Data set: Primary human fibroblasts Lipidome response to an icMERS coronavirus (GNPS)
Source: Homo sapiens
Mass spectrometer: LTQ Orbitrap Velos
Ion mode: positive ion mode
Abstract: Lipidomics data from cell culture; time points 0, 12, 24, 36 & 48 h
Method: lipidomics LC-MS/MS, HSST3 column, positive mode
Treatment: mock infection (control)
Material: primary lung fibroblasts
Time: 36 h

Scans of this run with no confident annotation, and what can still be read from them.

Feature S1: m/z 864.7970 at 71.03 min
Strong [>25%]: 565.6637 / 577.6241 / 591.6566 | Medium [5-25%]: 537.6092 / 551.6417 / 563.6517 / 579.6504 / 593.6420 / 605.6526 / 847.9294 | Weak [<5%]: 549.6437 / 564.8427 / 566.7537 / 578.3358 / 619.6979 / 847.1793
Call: Composition C54H106NO6+; not identified further. A better scan would help confirm this.

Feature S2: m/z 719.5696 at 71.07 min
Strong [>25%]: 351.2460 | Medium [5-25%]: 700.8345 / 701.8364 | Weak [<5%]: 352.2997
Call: Best ion formula, uncertain: C49H76NaO2+. This ion alone may not settle the call. Some main peaks are unassigned, so the spectrum may be mixed.

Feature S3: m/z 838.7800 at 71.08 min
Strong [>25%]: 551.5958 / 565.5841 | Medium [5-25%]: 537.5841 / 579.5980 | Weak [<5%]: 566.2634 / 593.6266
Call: Composition C52H104NO6+; not identified further. A better scan would help confirm this.

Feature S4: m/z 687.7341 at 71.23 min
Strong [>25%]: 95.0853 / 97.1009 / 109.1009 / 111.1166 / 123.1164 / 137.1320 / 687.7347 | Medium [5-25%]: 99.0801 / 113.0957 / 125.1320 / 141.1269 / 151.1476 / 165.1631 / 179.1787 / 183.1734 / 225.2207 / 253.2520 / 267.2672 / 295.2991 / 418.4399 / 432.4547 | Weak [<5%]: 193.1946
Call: Ranked ion formulas (unconfirmed): C48H95O+ (score 0.50, explains 94%). The first would be C48H94O as [M+H]+. If C48H95O+: fragment formulas: 295.2991 C20H39O+, 267.2672 C18H35O+, 253.2520 C17H33O+, 225.2207 C15H29O+, 193.1946 C14H25+, 183.1734 C12H23O+, 179.1787 C13H23+, 165.1631 C12H21+, 151.1476 C11H19+, 141.1269 C9H17O+, 137.1320 C10H17+, 125.1320 C9H17+, 123.1164 C9H15+, 113.0957 C7H13O+, 111.1166 C8H15+, 109.1009 C8H13+, 99.0801 C6H11O+, 97.1009 C7H13+, 95.0853 C7H11+. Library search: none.

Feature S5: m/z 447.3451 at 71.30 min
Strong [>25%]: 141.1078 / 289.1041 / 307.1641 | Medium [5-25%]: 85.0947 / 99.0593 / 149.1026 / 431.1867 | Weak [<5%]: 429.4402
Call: Best ion formula, uncertain: C28H47O4+. A better scan would help confirm this. Some main peaks are unassigned, so the spectrum may be mixed.

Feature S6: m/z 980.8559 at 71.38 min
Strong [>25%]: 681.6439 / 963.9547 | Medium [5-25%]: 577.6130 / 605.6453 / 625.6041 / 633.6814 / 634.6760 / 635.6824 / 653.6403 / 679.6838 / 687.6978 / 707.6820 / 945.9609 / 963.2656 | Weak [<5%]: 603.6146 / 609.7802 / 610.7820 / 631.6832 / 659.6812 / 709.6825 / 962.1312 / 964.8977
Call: Best ion formula, uncertain: C63H114NO6+. Some main peaks are unassigned, so the spectrum may be mixed.

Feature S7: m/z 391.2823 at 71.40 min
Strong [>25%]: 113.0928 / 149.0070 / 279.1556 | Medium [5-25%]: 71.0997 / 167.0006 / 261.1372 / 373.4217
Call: Reads as siloxane background ion. A better scan would help confirm this. Confidence 0.93.

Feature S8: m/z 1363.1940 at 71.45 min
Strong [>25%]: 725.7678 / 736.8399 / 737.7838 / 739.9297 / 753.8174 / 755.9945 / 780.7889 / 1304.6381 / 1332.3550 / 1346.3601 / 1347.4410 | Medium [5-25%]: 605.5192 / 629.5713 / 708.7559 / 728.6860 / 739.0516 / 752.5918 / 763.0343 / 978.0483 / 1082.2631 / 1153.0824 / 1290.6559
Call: Best ion formula, uncertain: C94H156NO4+. This ion alone may not settle the call. Some main peaks are unassigned, so the spectrum may be mixed.

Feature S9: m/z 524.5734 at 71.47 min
Strong [>25%]: 282.3147 [C19H40N+] / 524.5754 [precursor] | Medium [5-25%]: 268.2992 [C18H38N+] / 296.3301 [C20H42N+] / 300.3250 [C19H42NO+] / 436.4867 [C30H62N+] | Weak [<5%]: 118.1224 / 160.1692 / 202.2162 / 286.3095 [C18H40NO+] / 338.3770 / 352.3925 / 394.4397 / 454.4965 / 506.5650
Call: C35H74NO+; most likely C35H74NO as [M]+. No structure assigned. Confidence 0.76.

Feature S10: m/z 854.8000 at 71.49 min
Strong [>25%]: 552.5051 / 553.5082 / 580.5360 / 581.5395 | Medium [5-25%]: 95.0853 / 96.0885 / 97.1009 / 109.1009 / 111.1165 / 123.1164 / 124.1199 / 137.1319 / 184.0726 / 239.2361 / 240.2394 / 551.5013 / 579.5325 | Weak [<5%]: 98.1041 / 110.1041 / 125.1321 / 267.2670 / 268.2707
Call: Small ions: 137.1319 C10H17+, 123.1164 C9H15+, 111.1165 C8H15+, 109.1009 C8H13+, 97.1009 C7H13+, 95.0853 C7H11+. No confident formula. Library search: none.

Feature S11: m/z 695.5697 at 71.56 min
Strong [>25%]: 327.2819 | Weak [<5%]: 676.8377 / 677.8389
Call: Composition C47H76NaO2+; not identified further. A better scan would help confirm this. Some main peaks are unassigned, so the spectrum may be mixed.

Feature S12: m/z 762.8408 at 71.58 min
Strong [>25%]: 762.8405 [precursor] | Medium [5-25%]: 506.5648 [C35H72N+] / 534.5965 [C37H76N+] | Weak [<5%]: 184.0729 / 296.3307 [C20H42N+] / 492.5496 [C34H70N+] / 507.5679 / 510.5600 [C34H72NO+] / 535.5989 / 538.5912 [C36H76NO+] / 594.6536 [C40H84NO+] / 744.8309 [C52H106N+] / 745.8350
Call: [M]+ of C52H108NO; a weak lead is hexadecyl-hydroxy-dioctadecylazanium, CCCCCCCCCCCCCCCCCC[N+](O)(CCCCCCCCCCCCCCCC)CCCCCCCCCCCCCCCCCC or something close to it. Confidence 0.69.
Candidates for C52H108NO [M]+, with the chance of each: hexadecyl-hydroxy-dioctadecylazanium, CCCCCCCCCCCCCCCCCC[N+](O)(CCCCCCCCCCCCCCCC)CCCCCCCCCCCCCCCCCC: 69% | other: 31%

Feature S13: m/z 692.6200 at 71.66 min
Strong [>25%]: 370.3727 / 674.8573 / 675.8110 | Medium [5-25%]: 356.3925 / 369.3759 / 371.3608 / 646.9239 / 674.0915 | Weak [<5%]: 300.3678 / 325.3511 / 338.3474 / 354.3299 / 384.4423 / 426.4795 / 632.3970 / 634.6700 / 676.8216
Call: Best ion formula, uncertain: C43H82NO5+. A better scan would help confirm this.

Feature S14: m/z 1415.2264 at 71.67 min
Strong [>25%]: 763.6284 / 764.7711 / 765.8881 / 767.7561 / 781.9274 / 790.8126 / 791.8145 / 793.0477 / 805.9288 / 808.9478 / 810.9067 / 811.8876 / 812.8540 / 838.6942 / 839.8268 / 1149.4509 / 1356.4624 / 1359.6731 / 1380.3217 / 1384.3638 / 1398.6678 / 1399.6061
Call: Best ion formula, uncertain: C98H160NO4+. This ion alone may not settle the call. Some main peaks are unassigned, so the spectrum may be mixed.

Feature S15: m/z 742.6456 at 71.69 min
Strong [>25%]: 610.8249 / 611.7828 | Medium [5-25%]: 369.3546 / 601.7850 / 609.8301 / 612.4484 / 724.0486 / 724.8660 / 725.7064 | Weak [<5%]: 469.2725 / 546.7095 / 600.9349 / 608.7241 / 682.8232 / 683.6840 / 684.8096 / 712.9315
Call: Best ion formula, uncertain: C51H84NO2+. Some main peaks are unassigned, so the spectrum may be mixed.

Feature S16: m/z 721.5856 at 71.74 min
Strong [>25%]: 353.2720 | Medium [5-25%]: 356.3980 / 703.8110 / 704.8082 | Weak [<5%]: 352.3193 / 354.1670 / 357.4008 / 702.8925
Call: Best ion formula, uncertain: C49H78NaO2+. A better scan would help confirm this. Some main peaks are unassigned, so the spectrum may be mixed.

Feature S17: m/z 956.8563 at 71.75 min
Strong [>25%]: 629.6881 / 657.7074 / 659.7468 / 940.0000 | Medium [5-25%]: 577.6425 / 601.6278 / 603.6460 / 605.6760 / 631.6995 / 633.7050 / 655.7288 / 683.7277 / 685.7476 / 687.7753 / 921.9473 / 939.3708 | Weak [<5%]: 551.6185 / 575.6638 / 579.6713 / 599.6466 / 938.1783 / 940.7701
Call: Best ion formula, uncertain: C61H114NO6+. A better scan would help confirm this.

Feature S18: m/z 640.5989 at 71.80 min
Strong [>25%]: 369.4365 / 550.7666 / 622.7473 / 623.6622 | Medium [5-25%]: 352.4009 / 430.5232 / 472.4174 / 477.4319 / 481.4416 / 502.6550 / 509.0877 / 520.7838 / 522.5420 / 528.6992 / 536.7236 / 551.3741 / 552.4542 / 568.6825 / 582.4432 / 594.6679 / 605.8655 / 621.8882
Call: Best ion formula, uncertain: C43H78NO2+. A better scan would help confirm this.

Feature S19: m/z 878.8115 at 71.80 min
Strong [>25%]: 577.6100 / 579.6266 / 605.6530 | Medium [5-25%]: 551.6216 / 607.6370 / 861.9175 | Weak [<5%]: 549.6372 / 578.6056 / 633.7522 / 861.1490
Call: Best ion formula, uncertain: C55H108NO6+. A better scan would help confirm this.

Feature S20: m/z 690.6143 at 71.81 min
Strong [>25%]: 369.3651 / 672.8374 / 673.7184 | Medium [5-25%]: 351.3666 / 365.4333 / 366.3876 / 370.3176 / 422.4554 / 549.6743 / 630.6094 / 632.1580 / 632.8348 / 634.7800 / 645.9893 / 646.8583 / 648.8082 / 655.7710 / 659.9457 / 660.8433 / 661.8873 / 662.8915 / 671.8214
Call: Best ion formula, uncertain: C47H80NO2+. A better scan would help confirm this.

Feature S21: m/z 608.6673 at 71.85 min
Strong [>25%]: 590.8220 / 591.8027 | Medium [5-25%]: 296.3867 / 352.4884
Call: Reads as inorganic or metal-containing ion. A better scan would help confirm this. Confidence 0.76.

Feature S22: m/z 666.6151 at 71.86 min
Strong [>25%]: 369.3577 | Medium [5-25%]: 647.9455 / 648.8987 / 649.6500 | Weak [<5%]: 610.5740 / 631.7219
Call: Best ion formula, uncertain: C45H80NO2+. A better scan would help confirm this. Confidence 0.75.
